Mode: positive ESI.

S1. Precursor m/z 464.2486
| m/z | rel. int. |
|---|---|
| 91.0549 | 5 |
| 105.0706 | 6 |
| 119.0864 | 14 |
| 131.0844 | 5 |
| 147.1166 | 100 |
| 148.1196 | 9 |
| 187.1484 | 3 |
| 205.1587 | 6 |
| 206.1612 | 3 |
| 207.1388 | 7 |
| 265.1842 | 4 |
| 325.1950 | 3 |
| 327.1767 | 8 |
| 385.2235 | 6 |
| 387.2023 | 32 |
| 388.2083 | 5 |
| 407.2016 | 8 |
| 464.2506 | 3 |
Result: Tentative composition C21H38NO10+. (p = 0.66). RT = 4.9 min.
Assigned peaks: 464.2506 C21H38NO10+ precursor | 387.2023 C19H31O8+ | 385.2235 C20H33O7+ | 207.1388 C13H19O2+ | 205.1587 C14H21O+ | 147.1166 C11H15+ | 119.0864 C9H11+ | 105.0706 C8H9+ | 91.0549 C7H7+

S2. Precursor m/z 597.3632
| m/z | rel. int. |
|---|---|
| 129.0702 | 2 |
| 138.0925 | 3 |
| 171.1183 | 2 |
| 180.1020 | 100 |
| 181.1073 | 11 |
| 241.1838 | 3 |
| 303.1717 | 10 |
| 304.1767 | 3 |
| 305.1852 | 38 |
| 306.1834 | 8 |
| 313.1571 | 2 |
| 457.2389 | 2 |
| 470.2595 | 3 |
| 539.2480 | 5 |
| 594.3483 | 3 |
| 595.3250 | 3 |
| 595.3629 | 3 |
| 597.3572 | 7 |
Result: [M+H]+ of C33H48N4O6; best candidate, uncertain: Stercobilinogen, CCC1C(=O)NC(Cc2[nH]c(Cc3[nH]c(CC4NC(=O)C(C)C4CC)c(C)c3CCC(=O)O)c(CCC(=O)O)c2C)C1C. Likely class: Tetrapyrroles and derivatives. (p = 0.70). RT = 4.9 min.
Assigned peaks: 180.1020 C10H14NO2+
Ranked candidates for C33H48N4O6 [M+H]+: Stercobilinogen, CCC1C(=O)NC(Cc2[nH]c(Cc3[nH]c(CC4NC(=O)C(C)C4CC)c(C)c3CCC(=O)O)c(CCC(=O)O)c2C)C1C, p=70% | not listed, p=30%

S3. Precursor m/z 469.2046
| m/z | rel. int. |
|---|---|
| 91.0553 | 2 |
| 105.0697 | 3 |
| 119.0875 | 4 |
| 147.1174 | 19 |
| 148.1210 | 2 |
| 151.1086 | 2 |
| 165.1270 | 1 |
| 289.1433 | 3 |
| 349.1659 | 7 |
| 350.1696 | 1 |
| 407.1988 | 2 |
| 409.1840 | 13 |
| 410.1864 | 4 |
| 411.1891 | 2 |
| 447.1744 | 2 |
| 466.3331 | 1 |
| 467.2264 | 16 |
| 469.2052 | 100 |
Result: The ion is C21H34NaO10+. A better scan would help confirm this. (p = 0.93). RT = 4.9 min.
Assigned peaks: 469.2052 C21H34NaO10+ precursor | 409.1840 C19H30NaO8+ | 349.1659 C19H25O6+ | 165.1270 C11H17O+ | 151.1086 C8H16NaO+ | 147.1174 C11H15+ | 105.0697 C8H9+ | 91.0553 C7H7+

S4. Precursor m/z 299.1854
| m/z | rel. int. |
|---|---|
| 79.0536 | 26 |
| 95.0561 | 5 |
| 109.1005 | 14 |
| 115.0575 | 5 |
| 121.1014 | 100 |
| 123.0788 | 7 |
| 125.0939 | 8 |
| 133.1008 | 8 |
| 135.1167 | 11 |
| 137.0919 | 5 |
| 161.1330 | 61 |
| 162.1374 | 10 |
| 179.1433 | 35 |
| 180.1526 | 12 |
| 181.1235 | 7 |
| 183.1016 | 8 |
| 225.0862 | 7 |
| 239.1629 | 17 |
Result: Likely formula C16H26O5 ([M+H]+, ion C16H27O5+). (p = 0.71). RT = 4.7 min.
Assigned peaks: 183.1016 C10H15O3+ | 179.1433 C12H19O+ | 161.1330 C12H17+ | 135.1167 C10H15+ | 121.1014 C9H13+ | 109.1005 C8H13+ | 79.0536 C6H7+
Ranked candidates for C16H26O5 [M+H]+: COC1OC(OC(C)=O)C23OCCC2C(C)CCC3C1C, p=31% | CC(=O)OCCCC(=O)C1(C)CC(OC(C)=O)CC1(C)C, p=21% | CC(=O)OCCCC12OC1(C)CC(OC(C)=O)CC2(C)C, p=3% | not listed, p=45%

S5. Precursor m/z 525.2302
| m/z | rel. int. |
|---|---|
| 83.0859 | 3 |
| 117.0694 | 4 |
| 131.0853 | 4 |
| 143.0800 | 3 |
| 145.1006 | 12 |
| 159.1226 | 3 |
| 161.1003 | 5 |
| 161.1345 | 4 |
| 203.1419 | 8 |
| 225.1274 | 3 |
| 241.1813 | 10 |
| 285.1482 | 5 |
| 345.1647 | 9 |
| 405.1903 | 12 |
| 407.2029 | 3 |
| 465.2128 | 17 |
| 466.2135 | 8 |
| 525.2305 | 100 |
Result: Tentative composition C24H38NaO11+. (p = 0.57). RT = 4.8 min.
Assigned peaks: 525.2305 C24H38NaO11+ precursor | 465.2128 C24H33O9+ | 405.1903 C22H29O7+ | 285.1482 C18H21O3+ | 225.1274 C16H17O+ | 145.1006 C11H13+ | 131.0853 C10H11+ | 117.0694 C9H9+ | 83.0859 C6H11+

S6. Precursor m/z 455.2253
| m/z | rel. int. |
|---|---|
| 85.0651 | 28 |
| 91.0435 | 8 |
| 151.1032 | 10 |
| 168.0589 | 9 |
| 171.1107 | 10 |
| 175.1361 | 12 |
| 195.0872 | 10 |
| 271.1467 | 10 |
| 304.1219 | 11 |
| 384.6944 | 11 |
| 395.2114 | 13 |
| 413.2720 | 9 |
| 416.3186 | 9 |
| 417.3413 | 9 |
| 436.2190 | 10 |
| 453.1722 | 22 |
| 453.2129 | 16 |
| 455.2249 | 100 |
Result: Tentative composition C21H36NaO9+. Another ion of the same compound would help confirm this. RT = 4.5 min

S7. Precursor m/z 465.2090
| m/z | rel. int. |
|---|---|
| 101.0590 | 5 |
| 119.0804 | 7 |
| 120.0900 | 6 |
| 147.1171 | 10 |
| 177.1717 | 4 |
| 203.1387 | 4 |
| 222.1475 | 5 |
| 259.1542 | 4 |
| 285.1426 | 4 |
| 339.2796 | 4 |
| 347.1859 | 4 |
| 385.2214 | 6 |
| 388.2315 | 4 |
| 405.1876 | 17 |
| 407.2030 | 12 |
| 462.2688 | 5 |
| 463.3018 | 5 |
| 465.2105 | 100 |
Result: Tentative composition C22H34NaO9+. A better scan would help confirm this. RT = 4.8 min

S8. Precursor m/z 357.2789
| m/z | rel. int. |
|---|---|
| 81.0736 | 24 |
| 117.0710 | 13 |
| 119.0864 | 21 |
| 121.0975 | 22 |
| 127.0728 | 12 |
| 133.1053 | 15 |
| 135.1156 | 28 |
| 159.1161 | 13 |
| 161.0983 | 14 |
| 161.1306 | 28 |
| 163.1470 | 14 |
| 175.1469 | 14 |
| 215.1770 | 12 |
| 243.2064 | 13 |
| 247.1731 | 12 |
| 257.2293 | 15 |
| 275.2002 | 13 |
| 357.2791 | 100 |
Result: The ion is C24H37O2+. Much of the strong signal is not assigned to this ion. RT = 4.8 min

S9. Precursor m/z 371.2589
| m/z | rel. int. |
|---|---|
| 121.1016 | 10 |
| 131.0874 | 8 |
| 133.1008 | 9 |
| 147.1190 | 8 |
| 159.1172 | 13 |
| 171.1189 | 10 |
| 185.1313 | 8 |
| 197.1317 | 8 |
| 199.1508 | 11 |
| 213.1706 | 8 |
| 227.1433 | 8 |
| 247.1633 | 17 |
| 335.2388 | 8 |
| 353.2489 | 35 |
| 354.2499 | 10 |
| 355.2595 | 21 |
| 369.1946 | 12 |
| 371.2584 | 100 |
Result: The ion is C24H35O3+. RT = 4.6 min

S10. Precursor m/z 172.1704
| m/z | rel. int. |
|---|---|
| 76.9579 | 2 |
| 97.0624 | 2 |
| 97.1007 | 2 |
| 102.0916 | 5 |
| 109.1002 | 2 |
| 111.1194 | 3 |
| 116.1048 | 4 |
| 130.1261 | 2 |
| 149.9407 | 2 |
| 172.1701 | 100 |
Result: The ion is C10H22NO+. A better scan would help confirm this. RT = 4.8 min

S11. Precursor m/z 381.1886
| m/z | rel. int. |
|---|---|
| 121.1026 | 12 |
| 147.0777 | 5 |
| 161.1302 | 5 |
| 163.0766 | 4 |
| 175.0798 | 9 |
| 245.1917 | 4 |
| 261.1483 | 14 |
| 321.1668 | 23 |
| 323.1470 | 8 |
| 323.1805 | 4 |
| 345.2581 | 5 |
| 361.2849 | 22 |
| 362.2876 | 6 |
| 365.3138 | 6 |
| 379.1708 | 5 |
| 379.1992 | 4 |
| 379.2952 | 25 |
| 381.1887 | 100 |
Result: Likely formula C18H30O7 ([M+Na]+, ion C18H30NaO7+). RT = 4.7 min

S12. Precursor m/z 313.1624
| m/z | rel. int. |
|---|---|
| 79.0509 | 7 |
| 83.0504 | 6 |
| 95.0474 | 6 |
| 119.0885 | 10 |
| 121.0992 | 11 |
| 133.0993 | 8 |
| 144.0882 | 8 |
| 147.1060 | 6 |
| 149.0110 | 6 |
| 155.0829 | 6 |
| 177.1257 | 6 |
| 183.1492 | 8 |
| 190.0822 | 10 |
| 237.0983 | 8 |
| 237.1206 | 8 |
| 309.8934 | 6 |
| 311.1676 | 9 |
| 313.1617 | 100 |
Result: Tentative composition C14H26NaO6+. Another ion of the same compound would help confirm this. RT = 4.9 min

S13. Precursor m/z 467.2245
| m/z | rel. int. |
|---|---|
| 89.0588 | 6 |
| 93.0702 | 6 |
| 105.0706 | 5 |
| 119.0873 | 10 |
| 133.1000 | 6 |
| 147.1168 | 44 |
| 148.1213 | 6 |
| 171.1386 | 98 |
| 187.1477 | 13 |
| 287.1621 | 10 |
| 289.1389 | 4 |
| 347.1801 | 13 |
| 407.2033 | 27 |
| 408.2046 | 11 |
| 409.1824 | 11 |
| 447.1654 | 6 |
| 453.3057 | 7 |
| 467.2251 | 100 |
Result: Tentative composition C22H36NaO9+. A better scan would help confirm this. (p = 0.79). RT = 4.9 min.
Assigned peaks: 467.2251 C22H36NaO9+ precursor | 409.1824 C19H30NaO8+ | 407.2033 C20H32NaO7+ | 287.1621 C16H24NaO3+ | 187.1477 C14H19+ | 171.1386 C10H19O2+ | 147.1168 C11H15+ | 105.0706 C8H9+ | 93.0702 C7H9+

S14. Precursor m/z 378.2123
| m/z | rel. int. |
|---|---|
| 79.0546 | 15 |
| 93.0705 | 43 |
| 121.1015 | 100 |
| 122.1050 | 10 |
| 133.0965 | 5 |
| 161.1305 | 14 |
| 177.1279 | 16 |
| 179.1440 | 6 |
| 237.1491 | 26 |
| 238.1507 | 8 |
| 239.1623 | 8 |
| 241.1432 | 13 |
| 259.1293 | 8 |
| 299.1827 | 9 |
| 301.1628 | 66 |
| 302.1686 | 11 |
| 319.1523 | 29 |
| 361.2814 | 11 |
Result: The ion is C17H32NO8+. A better scan would help confirm this. (p = 0.94). RT = 4.6 min.
Assigned peaks: 241.1432 C13H21O4+ | 237.1491 C14H21O3+ | 179.1440 C12H19O+ | 177.1279 C12H17O+ | 121.1015 C9H13+ | 93.0705 C7H9+ | 79.0546 C6H7+

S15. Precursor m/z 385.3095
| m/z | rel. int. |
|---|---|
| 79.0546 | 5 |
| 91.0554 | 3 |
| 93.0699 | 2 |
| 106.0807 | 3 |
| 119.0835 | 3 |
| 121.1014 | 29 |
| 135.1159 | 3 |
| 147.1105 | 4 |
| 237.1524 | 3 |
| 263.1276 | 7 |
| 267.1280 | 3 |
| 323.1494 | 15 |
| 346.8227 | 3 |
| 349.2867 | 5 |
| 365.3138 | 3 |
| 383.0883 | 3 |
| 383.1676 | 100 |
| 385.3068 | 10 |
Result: Tentative composition C26H41O2+. A better scan would help confirm this. Much of the strong signal is not assigned to this ion. RT = 4.6 min

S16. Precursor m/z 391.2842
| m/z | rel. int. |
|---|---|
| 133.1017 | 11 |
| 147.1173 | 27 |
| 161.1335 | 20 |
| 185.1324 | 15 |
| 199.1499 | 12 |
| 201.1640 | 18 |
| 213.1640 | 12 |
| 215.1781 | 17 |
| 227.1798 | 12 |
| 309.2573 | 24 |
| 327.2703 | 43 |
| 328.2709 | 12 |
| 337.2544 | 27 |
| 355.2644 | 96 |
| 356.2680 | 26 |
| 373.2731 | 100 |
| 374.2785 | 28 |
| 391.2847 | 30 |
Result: [M+H]+ of C24H38O4; best candidate, uncertain: 12-Ketolithocholic acid, CC(CCC(=O)O)C1CCC2C3CCC4CC(O)CCC4(C)C3CC(=O)C12C. (p = 0.58). RT = 4.9 min.
Assigned peaks: 391.2847 C24H39O4+ precursor | 373.2731 C24H37O3+ | 355.2644 C24H35O2+ | 309.2573 C23H33+ | 227.1798 C17H23+ | 213.1640 C16H21+ | 201.1640 C15H21+ | 185.1324 C14H17+ | 161.1335 C12H17+ | 147.1173 C11H15+
Ranked candidates for C24H38O4 [M+H]+: 12-Ketolithocholic acid, CC(CCC(=O)O)C1CCC2C3CCC4CC(O)CCC4(C)C3CC(=O)C12C, p=58% | CC(CCC(=O)O)C1CCC2C3CCC4CCCCC4(C)C3C(=O)C(O)C12C, p=7% | 3beta-Hydroxy-11-oxo-5beta-cholan-24-oic Acid, CC(CCC(=O)O)C1CCC2C3CCC4CC(O)CCC4(C)C3C(=O)CC12C, p=4% | 3a,7k-chenodeoxy-cholic-acid, CC(CCC(=O)O)C1CCC2C3C(=O)CC4CC(O)CCC4(C)C3CCC12C, p=4% | 7beta-Hydroxy-12-oxo-5beta-cholan-24-oic Acid, CC(CCC(=O)O)C1CCC2C3C(O)CC4CCCCC4(C)C3CC(=O)C12C, p=4% | not listed, p=23%

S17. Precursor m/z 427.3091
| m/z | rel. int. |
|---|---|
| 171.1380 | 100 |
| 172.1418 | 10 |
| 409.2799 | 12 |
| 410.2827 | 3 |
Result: Low-mass fragments fit 171.1380 C10H19O2+. Tentative formulas, best first: C22H43N4O2S+, score 0.11. RT = 4.9 min

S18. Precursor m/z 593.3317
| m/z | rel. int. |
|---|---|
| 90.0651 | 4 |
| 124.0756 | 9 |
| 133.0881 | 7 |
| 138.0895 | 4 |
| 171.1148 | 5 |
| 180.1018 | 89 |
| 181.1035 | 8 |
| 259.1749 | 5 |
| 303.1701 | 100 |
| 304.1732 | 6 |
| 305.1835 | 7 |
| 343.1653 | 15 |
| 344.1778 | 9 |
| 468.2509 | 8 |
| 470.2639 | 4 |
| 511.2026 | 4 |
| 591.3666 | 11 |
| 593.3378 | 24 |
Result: [M+H]+ of C33H44N4O6; best candidate, uncertain: Urobilinogen, CCC1=C(C)C(Cc2[nH]c(Cc3[nH]c(CC4NC(=O)C(C)=C4CC)c(C)c3CCC(=O)O)c(CCC(=O)O)c2C)NC1=O. (p = 0.61). RT = 4.7 min.
Assigned peaks: 593.3378 C33H45N4O6+ precursor | 343.1653 C19H23N2O4+ | 303.1701 C17H23N2O3+ | 180.1018 C10H14NO2+ | 124.0756 C7H10NO+
Ranked candidates for C33H44N4O6 [M+H]+: Urobilinogen, CCC1=C(C)C(Cc2[nH]c(Cc3[nH]c(CC4NC(=O)C(C)=C4CC)c(C)c3CCC(=O)O)c(CCC(=O)O)c2C)NC1=O, p=61% | CCC1=C(C)C(Cc2[nH]c(Cc3[nH]c(CC4NC(=O)C(CC)=C4C)c(C)c3CCC(=O)O)c(CCC(=O)O)c2C)NC1=O, p=6% | not listed, p=33%

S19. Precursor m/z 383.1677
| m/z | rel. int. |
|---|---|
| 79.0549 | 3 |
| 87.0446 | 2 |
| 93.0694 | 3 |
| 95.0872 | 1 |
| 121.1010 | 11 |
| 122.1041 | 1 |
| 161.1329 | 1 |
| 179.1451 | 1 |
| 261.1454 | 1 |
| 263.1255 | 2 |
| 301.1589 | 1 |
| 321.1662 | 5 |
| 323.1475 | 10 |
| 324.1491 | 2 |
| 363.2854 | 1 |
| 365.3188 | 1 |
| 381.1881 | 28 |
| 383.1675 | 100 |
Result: Likely formula C17H28O8 ([M+Na]+, ion C17H28NaO8+). RT = 4.6 min

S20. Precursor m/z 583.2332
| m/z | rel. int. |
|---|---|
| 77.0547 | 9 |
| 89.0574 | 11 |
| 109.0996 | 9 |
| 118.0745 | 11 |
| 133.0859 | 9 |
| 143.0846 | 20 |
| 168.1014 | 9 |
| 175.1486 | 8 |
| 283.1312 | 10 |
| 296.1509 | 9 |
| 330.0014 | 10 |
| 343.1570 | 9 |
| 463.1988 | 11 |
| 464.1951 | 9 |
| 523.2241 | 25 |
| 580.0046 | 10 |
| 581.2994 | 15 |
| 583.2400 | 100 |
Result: Not annotated. RT = 4.5 min

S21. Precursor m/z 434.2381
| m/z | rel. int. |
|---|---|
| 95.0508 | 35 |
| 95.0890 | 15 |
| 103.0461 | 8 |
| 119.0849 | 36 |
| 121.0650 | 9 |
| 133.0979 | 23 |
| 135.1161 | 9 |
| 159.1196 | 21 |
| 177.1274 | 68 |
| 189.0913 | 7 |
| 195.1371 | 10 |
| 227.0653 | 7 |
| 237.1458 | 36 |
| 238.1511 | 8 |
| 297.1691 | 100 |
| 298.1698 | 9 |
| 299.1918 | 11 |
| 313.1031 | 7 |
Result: The ion is C20H36NO9+. A better scan would help confirm this. (p = 0.96). RT = 4.6 min.
Assigned peaks: 297.1691 C16H25O5+ | 189.0913 C12H13O2+ | 177.1274 C12H17O+ | 135.1161 C10H15+ | 121.0650 C8H9O+ | 119.0849 C9H11+

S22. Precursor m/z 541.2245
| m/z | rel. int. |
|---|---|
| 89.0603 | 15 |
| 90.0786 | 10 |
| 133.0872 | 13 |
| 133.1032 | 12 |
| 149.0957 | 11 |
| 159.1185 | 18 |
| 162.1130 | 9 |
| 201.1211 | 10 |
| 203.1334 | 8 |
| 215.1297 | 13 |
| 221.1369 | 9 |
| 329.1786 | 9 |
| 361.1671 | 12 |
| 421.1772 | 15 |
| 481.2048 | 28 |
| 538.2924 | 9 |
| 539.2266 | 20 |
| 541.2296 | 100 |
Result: Precursor loses C2H4O2 to 481.2048. Low-mass fragments fit 162.1130 C7H16NO3+, 89.0603 C4H9O2+. Possible markers: 89.0603 (polyethylene glycol unit). RT = 4.6 min

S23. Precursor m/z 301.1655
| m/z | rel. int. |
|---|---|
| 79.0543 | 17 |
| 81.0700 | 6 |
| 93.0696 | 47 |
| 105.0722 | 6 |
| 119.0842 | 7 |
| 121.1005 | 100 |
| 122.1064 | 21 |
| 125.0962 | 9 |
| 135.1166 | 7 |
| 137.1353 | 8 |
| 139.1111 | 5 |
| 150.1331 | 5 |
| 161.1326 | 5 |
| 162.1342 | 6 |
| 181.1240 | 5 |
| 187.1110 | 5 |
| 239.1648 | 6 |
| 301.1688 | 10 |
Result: Likely formula C15H24O6 ([M+H]+, ion C15H25O6+). A better scan would help confirm this. (p = 0.74). RT = 4.6 min.
Assigned peaks: 239.1648 C14H23O3+ | 187.1110 C13H15O+ | 161.1326 C12H17+ | 139.1111 C9H15O+ | 135.1166 C10H15+ | 125.0962 C8H13O+ | 121.1005 C9H13+ | 93.0696 C7H9+ | 81.0700 C6H9+ | 79.0543 C6H7+

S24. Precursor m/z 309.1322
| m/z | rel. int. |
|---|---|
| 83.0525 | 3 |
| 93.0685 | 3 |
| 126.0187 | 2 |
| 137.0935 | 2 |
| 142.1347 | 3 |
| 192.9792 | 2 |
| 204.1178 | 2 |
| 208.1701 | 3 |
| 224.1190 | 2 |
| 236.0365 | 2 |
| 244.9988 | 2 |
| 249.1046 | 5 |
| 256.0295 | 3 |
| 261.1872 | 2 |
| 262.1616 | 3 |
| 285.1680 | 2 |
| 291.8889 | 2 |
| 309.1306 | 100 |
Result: Tentative composition C14H22NaO6+. A better scan would help confirm this. RT = 4.6 min

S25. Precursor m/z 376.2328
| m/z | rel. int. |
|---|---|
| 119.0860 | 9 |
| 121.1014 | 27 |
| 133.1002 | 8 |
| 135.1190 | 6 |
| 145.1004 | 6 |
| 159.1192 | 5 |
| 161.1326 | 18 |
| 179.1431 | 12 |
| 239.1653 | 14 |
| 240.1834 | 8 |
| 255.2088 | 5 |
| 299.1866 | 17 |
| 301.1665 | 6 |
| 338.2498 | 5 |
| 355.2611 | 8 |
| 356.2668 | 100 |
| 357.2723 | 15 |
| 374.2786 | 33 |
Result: Tentative composition C18H34NO7+. A better scan would help confirm this. Much of the strong signal is not assigned to this ion. RT = 4.7 min

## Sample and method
Organism: Homo sapiens
Acquired on: maXis impact HD
Method: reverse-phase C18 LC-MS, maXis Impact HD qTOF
Extract: 90% ethanol-water
Material: stool (fecal swab)
Dataset: American Gut Phase 1 - Metabolomics
Tags: human, stool, fecal, metabolome
